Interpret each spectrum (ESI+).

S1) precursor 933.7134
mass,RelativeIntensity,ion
67.054,13,C5H7+
69.070,6,C5H9+
81.070,16,C6H9+
83.086,7,C6H11+
93.070,8,C7H9+
95.086,13,C7H11+
97.101,6,C7H13+
107.086,6,C8H11+
109.101,9,C8H13+
121.101,6,C9H13+
135.117,5,C10H15+
317.209,11,C18H30NaO3+
335.219,22,C18H32NaO4+
603.536,5,C39H71O4+
637.480,7,C39H66NaO5+
651.459,8,C39H64NaO6+
653.474,21,C39H66NaO6+
933.715,100,precursor
Identity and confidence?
Ion formula probably C57H98NaO8+. RT = 11.1 min

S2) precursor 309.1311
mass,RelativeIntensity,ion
57.070,1,C4H9+
59.049,4,C3H7O+
67.054,2,C5H7+
69.070,1,C5H9+
81.070,3,C6H9+
83.086,1,C6H11+
93.070,1,C7H9+
95.085,1,C7H11+
97.101,1,C7H13+
107.086,1,C8H11+
109.101,1,C8H13+
117.091,1,C6H13O2+
123.081,1,C8H11O+
136.062,1,
193.123,1,C12H17O2+
291.196,1,
292.227,4,
309.131,100,precursor
What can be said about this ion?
C14H22NaO6+; most likely C14H22O6 as [M+Na]+. No structure assigned. Confidence 0.75. RT = 11.2 min

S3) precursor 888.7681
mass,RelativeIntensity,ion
67.054,68,C5H7+
69.070,26,C5H9+
81.070,96,C6H9+
83.085,37,C6H11+
93.070,37,C7H9+
95.086,100,C7H11+
107.086,37,C8H11+
109.101,55,C8H13+
121.101,44,C9H13+
123.117,28,C9H15+
135.117,33,C10H15+
149.133,30,C11H17+
243.211,25,C18H27+
261.221,67,C18H29O+
573.488,27,C37H65O4+
575.504,46,C37H67O4+
597.488,60,
853.725,37,
What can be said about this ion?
Ion formula probably C55H102NO7+. RT = 11.1 min

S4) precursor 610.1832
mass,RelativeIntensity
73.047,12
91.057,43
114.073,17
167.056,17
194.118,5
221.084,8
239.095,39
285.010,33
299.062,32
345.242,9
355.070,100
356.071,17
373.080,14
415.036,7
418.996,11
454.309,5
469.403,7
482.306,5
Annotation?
Likely siloxane background ion. Confidence 0.95. RT = 11.0 min

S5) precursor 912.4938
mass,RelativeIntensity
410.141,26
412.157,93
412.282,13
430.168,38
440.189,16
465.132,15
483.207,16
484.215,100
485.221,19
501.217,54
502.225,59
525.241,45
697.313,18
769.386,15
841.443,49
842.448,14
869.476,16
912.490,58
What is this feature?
No formula scored well. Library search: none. RT = 11.0 min

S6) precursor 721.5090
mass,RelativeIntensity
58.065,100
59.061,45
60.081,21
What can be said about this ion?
By mass alone: 60.081 C3H10N+, 59.061 C2H7N2+, 58.065 C3H8N+. Tentative formulas, best first: C51H65N2O+ 0.08. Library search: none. RT = 11.2 min

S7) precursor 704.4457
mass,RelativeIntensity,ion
57.070,10,C4H9+
71.086,5,C5H11+
85.076,12,C4H9N2+
95.086,5,C7H11+
103.087,34,C4H11N2O+
190.123,4,C12H16NO+
227.200,5,C14H27O2+
232.131,10,C12H19NNaO2+
286.143,8,C17H20NO3+
304.154,9,C17H22NO4+
309.280,5,C20H37O2+
322.165,11,C17H24NO5+
350.194,41,C17H29NNaO5+
351.198,5,
495.265,11,
551.330,9,C27H48N2NaO8+
577.345,15,C29H50N2NaO8+
704.444,100,precursor
Which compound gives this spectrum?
[M+Na]+ of C36H63N3O9; a weak lead is Enniatin a, CCCCC1C(=O)OC(C(C)C)C(=O)N(C)C(C(C)CC)C(=O)OC(C(C)C)C(=O)N(C)C(CCCC)C(=O)OC(C(C)C)C(=O)N1C or something close to it. Class: Peptidomimetics. Confidence 0.51. RT = 11.0 min.
Candidates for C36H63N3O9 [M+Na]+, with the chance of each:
  Enniatin A, CCC(C)C1C(=O)OC(C(C)C)C(=O)N(C)C(C(C)CC)C(=O)OC(C(C)C)C(=O)N(C)C(C(C)CC)C(=O)OC(C(C)C)C(=O)N1C: 23%
  Enniatin C, CC(C)CC1C(=O)OC(C(C)C)C(=O)N(C)C(CC(C)C)C(=O)OC(C(C)C)C(=O)N(C)C(CC(C)C)C(=O)OC(C(C)C)C(=O)N1C: 4%
  other: 73%

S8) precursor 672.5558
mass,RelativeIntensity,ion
73.076,28,
81.070,31,C6H9+
95.049,14,C6H7O+
95.086,37,C7H11+
107.086,23,C8H11+
109.101,29,C8H13+
121.101,27,C9H13+
123.044,60,C7H7O2+
135.117,21,C10H15+
191.179,26,C14H23+
295.205,17,C21H27O+
313.216,21,C21H29O2+
345.243,15,C22H33O3+
363.253,33,C22H35O4+
473.435,15,C32H57O2+
595.472,16,C39H63O4+ loss of C3H11NO
627.498,100,C40H67O5+ loss of C2H7N
628.501,25,
Which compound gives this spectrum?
Ion formula probably C42H74NO5+. Confidence 0.59. RT = 11.0 min

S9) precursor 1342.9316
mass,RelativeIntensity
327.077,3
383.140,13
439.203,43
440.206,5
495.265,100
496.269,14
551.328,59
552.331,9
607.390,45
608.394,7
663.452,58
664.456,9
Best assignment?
Ion formula probably C84H130NO8P2+. Another ion of the same compound would help confirm this. RT = 11.2 min

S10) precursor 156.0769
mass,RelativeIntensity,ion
58.065,23,C3H8N+ loss of C3H2N2O2
69.045,33,C3H5N2+ loss of C3H5NO2
69.070,15,C5H9+ loss of CHN3O2
97.065,14,
97.076,17,C5H9N2+ loss of CHNO2
98.048,41,
98.097,12,
110.071,52,C5H8N3+ loss of CH2O2
111.092,17,
112.087,12,C5H10N3+ loss of CO2
114.091,100,
114.103,23,
115.050,15,C4H7N2O2+ loss of C2H3N
115.095,13,
116.107,14,
128.107,17,
138.103,15,
139.074,42,C6H9N3O+•
What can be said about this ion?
Ion formula C6H10N3O2+; adduct and structure open. Confidence 0.97. RT = 11.2 min

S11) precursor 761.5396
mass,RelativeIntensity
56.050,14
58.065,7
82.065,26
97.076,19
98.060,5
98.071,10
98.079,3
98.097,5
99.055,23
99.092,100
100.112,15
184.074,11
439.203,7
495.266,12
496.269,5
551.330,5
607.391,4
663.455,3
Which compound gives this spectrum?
By mass alone: 100.112 C6H14N+, 99.092 C5H11N2+, 99.055 C4H7N2O+, 98.071 C4H8N3+, 97.076 C5H9N2+, 82.065 C5H8N+, 58.065 C3H8N+, 56.050 C3H6N+. No formula scored well. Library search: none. RT = 11.2 min

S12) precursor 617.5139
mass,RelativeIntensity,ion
67.054,18,C5H7+
69.070,14,C5H9+
81.070,30,C6H9+
83.086,14,C6H11+
93.070,12,C7H9+
95.086,31,C7H11+
97.101,10,C7H13+
107.086,9,C8H11+
109.101,20,C8H13+
119.085,8,C9H11+
121.101,16,C9H13+
123.117,9,C9H15+
135.117,13,C10H15+
149.132,7,C11H17+
261.222,9,C18H29O+
339.289,8,C21H39O3+
599.503,19,C39H67O4+ loss of H2O
617.513,100,precursor
What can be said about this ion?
Ion formula probably C39H69O5+. RT = 11.0 min

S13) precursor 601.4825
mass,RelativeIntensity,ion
81.070,54,C6H9+
93.070,19,C7H9+
95.049,26,C6H7O+
95.086,62,C7H11+
107.086,38,C8H11+
109.101,39,C8H13+
119.086,21,C9H11+
121.101,42,C9H13+
123.044,100,C7H7O2+
135.117,32,C10H15+
155.070,19,C8H11O3+
191.179,33,C14H23+
295.206,23,C21H27O+
313.217,27,C21H29O2+
363.253,48,C22H35O4+
447.419,23,C30H55O2+
569.456,18,C37H61O4+ loss of CH4O
601.482,71,precursor
Best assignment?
Ion formula probably C38H65O5+. Confidence 0.78. RT = 11.2 min

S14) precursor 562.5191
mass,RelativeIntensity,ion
62.060,35,C2H8NO+
81.070,3,
95.086,3,
282.279,11,C18H36NO+
300.290,3,
306.279,100,C20H36NO+
307.284,11,
324.290,24,C20H38NO2+
325.293,3,
Annotation?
C36H68NO3+; most likely C36H67NO3 as [M+H]+. No structure assigned. Class: Fatty Acyls. Confidence 0.78. RT = 11.3 min.
Candidates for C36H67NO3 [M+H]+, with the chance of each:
  CCCCCC=CCC=CCCCCCCCC(=O)NCCOC(=O)CCCCCCCCCCCCCCC (in silico): 15%
  N-hexadecanoyl-N-(2-hydroxyethyl)octadeca-9,12-dienamide, CCCCCC=CCC=CCCCCCCCC(=O)N(CCO)C(=O)CCCCCCCCCCCCCCC: 7%
  2-(hexadecanoylamino)ethyl (9Z,12Z)-octadeca-9,12-dienoate, CCCCCC=CCC=CCCCCCCCC(=O)OCCNC(=O)CCCCCCCCCCCCCCC: 6%
  other: 72%

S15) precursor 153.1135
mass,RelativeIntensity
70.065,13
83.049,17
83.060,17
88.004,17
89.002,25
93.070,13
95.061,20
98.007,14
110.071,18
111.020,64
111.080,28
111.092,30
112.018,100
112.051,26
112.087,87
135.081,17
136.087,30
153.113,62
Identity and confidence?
Ion formula C7H13N4+; adduct and structure open. RT = 11.3 min

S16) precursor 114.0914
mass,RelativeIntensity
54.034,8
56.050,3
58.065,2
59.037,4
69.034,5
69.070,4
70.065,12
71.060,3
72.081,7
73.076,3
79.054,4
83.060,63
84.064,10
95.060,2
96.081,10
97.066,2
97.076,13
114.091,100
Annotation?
C6H12NO+; most likely C6H11NO as [M+H]+. No structure assigned. RT = 11.0 min

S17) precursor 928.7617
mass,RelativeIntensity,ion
67.054,74,C5H7+
71.086,31,C5H11+
79.054,30,C6H7+
81.070,100,C6H9+
83.086,30,C6H11+
93.070,47,C7H9+
95.086,84,C7H11+
99.080,32,C6H11O+
107.086,38,C8H11+
109.101,51,C8H13+
121.101,36,C9H13+
133.101,30,C10H13+
135.117,32,C10H15+
277.216,46,C18H29O2+
489.358,50,C30H49O5+
599.504,63,C39H67O4+
613.481,99,C39H65O5+
769.596,59,C48H81O7+
What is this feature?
Ion formula probably C57H102NO8+. RT = 11.0 min

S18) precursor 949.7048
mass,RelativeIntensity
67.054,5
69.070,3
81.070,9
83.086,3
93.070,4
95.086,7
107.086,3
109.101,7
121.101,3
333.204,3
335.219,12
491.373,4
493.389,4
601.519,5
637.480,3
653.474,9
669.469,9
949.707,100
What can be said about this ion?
By mass alone: 121.101 C9H13+, 109.101 C8H13+, 107.086 C8H11+, 95.086 C7H11+, 93.070 C7H9+, 83.086 C6H11+, 81.070 C6H9+, 69.070 C5H9+, 67.054 C5H7+. No formula scored well. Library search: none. RT = 11.2 min

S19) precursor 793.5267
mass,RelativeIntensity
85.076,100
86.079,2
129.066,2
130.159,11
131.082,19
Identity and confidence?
By mass alone: 131.082 C5H11N2O2+, 130.159 C8H20N+, 85.076 C4H9N2+. No formula scored well. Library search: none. RT = 11.2 min

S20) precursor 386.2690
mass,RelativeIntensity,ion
95.086,10,C7H11+
119.086,9,C9H11+
121.101,6,C9H13+
170.118,43,C9H16NO2+
173.133,26,C13H17+
175.149,9,C13H19+
182.117,6,C10H16NO2+
189.164,6,C14H21+
191.180,17,C14H23+
196.097,11,C10H14NO3+
196.133,21,C11H18NO2+
199.148,8,C15H19+
214.107,90,
247.167,15,
357.220,6,
368.258,57,C24H34NO2+ loss of H2O
369.261,12,
386.269,100,precursor
Which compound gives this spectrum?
C24H36NO3+; most likely C24H35NO3 as [M+H]+. No structure assigned. Confidence 0.91. RT = 11.1 min

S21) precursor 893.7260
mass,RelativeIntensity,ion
67.054,24,C5H7+
69.070,14,C5H9+
79.054,11,C6H7+
81.070,34,C6H9+
83.086,10,C6H11+
93.070,20,C7H9+
95.086,31,C7H11+
107.086,15,C8H11+
109.101,17,C8H13+
121.101,17,C9H13+
135.117,14,C10H15+
261.222,12,C18H29O+
277.216,27,C18H29O2+
309.279,13,C20H37O2+
611.468,15,C39H63O5+
613.484,16,C39H65O5+
615.501,15,C39H67O5+
893.714,100,precursor
Best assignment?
Ion formula probably C55H98NaO7+. RT = 11.1 min

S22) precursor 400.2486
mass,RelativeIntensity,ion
57.070,23,C4H9+
71.086,24,C5H11+
81.070,47,C6H9+
84.044,22,C4H6NO+
95.086,49,C7H11+
105.070,30,C8H9+
107.086,27,C8H11+
109.101,37,C8H13+
136.120,26,
145.101,32,C11H13+
147.117,34,C11H15+
148.120,30,
162.136,30,
196.097,43,C10H14NO3+
201.164,100,C15H21+
247.167,43,
382.234,24,
400.250,37,precursor
Which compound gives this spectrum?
C24H34NO4+; most likely C24H33NO4 as [M+H]+. No structure assigned. Confidence 0.80. RT = 11.1 min.
Candidates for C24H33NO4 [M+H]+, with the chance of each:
  CC=CC=CC1C=CC2CC(C)CCC2C1(C)C(O)=C1C(=O)C(CO)N(C)C1=O: 20%
  Altersetin, CC=CC=CC1C=CC2CC(C)CCC2C1(C)C(O)=C1C(=O)NC(C(C)O)C1=O: 17%
  other: 63%

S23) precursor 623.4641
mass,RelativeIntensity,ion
60.045,1,
177.052,12,C8H10NaO3+
218.079,1,
469.402,25,C30H54NaO2+
470.405,3,
623.464,100,precursor
What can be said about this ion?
Ion formula probably C38H64NaO5+. Another ion of the same compound would help confirm this. Confidence 0.76. RT = 11.1 min

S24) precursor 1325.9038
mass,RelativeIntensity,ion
327.078,9,C18H16O4P+
383.140,28,C22H24O4P+
384.144,3,
439.203,59,
440.206,8,
495.265,100,
496.269,14,
551.328,47,
552.332,7,
607.391,47,
608.394,8,
663.452,43,
664.456,8,
Annotation?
[2M+H]+ of C42H63O4P, probably Tris(2,4-di-tert-butylphenyl)phosphate, CC(C)(C)c1ccc(OP(=O)(Oc2ccc(C(C)(C)C)cc2C(C)(C)C)Oc2ccc(C(C)(C)C)cc2C(C)(C)C)c(C(C)(C)C)c1. Class: Organic phosphoric acids and derivatives. Another ion of the same compound would help confirm this. Confidence 0.74. RT = 11.2 min

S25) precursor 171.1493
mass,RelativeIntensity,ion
55.055,3,C4H7+
57.070,2,
59.061,2,
72.044,29,C3H6NO+ loss of C6H13N
81.070,2,
83.086,8,C6H11+ loss of C3H8N2O
84.044,4,C4H6NO+ loss of C5H13N
86.096,2,
89.071,58,C3H9N2O+ loss of C6H10
102.019,2,
111.092,2,
113.107,2,
126.102,3,
130.050,8,
130.159,2,
143.086,3,
154.134,2,
171.149,100,precursor
What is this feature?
C9H19N2O+; most likely C9H18N2O as [M+H]+. No structure assigned. Confidence 0.89. RT = 11.1 min.
Candidates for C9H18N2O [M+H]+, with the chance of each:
  3-Cyclohexyl-1,1-dimethylurea, CN(C)C(=O)NC1CCCCC1: 24%
  other: 76%

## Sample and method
Organism: Alternaria
Instrument: Q Exactive
Material: fungal culture extract
Method: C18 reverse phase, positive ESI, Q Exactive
Time: 3 weeks
Extract: ethyl acetate
Dataset: Chemical and Genetic Fungal Diversity
Tags: LCMS, ALTERNARIA
